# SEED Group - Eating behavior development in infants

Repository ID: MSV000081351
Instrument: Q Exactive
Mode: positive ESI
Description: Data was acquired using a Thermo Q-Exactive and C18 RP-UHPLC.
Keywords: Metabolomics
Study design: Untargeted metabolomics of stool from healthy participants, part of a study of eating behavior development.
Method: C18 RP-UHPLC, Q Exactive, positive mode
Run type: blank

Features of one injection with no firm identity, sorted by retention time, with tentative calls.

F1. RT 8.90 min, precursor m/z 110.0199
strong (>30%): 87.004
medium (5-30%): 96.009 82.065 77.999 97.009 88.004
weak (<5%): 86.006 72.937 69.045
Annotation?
Likely magnesium adduct ion: MgC2H4N3O+. This scan alone may not settle the call.

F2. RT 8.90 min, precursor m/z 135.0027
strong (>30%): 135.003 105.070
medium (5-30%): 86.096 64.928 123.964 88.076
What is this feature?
Reads as inorganic or metal-containing ion. This scan alone may not settle the call.

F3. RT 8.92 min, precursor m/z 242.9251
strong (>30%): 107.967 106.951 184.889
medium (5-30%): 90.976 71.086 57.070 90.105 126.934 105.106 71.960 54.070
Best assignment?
Reads as inorganic or metal-containing ion.
